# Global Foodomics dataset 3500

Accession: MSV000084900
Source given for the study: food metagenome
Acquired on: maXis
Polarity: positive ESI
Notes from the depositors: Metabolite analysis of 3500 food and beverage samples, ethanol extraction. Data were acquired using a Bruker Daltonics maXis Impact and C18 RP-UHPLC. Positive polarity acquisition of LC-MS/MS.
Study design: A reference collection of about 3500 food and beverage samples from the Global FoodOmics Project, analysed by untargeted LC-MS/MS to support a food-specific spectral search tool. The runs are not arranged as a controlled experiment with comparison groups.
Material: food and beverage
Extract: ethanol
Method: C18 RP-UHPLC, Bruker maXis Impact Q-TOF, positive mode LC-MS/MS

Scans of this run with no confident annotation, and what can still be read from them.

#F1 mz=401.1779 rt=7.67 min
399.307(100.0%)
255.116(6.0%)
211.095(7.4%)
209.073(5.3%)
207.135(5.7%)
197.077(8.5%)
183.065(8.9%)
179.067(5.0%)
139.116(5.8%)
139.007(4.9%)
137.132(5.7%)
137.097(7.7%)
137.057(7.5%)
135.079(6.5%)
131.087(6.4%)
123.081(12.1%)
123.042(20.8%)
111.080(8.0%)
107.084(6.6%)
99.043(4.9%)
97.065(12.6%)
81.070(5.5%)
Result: Low-mass fragments fit 137.132 C10H17+, 111.080 C7H11O+, 97.065 C6H9O+, 81.070 C6H9+.

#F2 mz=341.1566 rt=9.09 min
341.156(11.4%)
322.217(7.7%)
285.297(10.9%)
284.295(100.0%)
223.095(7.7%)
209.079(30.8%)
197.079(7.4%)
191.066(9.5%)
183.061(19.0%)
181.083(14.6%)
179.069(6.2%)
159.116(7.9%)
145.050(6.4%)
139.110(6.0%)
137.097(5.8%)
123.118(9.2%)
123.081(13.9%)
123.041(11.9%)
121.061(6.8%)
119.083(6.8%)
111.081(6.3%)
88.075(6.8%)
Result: Ion formula probably C15H26NaO7+. This spectrum alone may not be enough to confirm it.

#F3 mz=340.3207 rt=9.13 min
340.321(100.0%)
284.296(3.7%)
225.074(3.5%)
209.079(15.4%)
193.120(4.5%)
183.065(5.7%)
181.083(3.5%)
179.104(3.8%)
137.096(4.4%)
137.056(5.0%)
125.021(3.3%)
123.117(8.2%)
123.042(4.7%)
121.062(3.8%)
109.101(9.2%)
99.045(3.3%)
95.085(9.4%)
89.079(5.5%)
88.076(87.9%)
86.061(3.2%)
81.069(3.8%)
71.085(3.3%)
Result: Ion formula C21H42NO2+; adduct and structure open. This scan alone may not settle the call. Estimated probability 0.96.
Peak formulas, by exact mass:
  m/z 340.321 precursor
  m/z 137.096 C9H13O+
  m/z 123.117 C9H15+
  m/z 109.101 C8H13+
  m/z 95.085 C7H11+
  m/z 88.076 C4H10NO+
  m/z 81.069 C6H9+
